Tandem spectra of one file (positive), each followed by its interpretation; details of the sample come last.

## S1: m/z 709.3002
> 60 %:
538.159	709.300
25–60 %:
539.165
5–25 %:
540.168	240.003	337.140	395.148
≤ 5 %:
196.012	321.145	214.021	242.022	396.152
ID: C40H46NaO10+; most likely C40H46O10 as [M+Na]+. No structure assigned. Elutes at 464 s.
Ranked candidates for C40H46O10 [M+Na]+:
- CC(=CCOc1c2c(cc3occc13)OC1(C=C2)OC(CCC(C)=CCOc2ccc3ccc(=O)oc3c2)C(C)(C)O1)CCC(O)C(C)(C)O (in silico), p=11%
- none of these, p=89%

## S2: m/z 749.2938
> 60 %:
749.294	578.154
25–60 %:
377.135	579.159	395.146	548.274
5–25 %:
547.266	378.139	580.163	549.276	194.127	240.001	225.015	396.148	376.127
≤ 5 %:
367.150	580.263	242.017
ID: Tentatively CC(=CCOc1c2c(cc3occc13)OC1(C=C2)OC(CCC(C)=CCOc2c3ccoc3cc3oc(=O)ccc23)C(C)(C)O1)CCC(O)C(C)(C)O or a related isomer (C42H46O11, [M+Na]+). Elutes at 477 s.
Ranked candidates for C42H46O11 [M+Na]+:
- CC(=CCOc1c2c(cc3occc13)OC1(C=C2)OC(CCC(C)=CCOc2c3ccoc3cc3oc(=O)ccc23)C(C)(C)O1)CCC(O)C(C)(C)O, p=37%
- Paradisin A, CC(=CCOc1c2ccoc2cc2oc(=O)ccc12)CCC(OC(C)(C)C(O)CCC(C)=CCOc1c2ccoc2cc2oc(=O)ccc12)C(C)(C)O, p=19%
- CC(=CCOc1c2c(cc3ccoc13)OC1(C=C2)OC(CCC(C)=CCOc2c3ccoc3cc3oc(=O)ccc23)C(C)(C)O1)CCC(O)C(C)(C)O, p=4%
- none of these, p=40%

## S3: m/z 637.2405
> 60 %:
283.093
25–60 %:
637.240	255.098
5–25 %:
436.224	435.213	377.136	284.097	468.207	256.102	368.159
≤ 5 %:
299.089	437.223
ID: Tentative composition C36H38NaO9+. Elutes at 490 s.

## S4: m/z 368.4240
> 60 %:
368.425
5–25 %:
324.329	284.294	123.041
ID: Tentative composition C25H54N+. Elutes at 648 s.

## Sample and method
Source given for the study: food metagenome
Instrument: maXis
Study design: Untargeted LC-MS/MS profiling of many fruit, vegetable and mixed food items from the Global FoodOmics project, each extracted with ethanol. The design is a catalogue of different foods, with blanks and standard mixes.
Preparation in this study: Standard ethanol extraction of food; C18 reversed-phase UHPLC, Bruker maXis Impact QTOF, positive polarity LC-MS/MS.
Material: Grapefruit_raw
Method: C18 UHPLC, positive mode, maXis Impact
Extract: ethanol
Study: GFOP - Food - plate26 fruit/veg mixed
Keywords: GFOP, food, fruit, mixed foods
Repository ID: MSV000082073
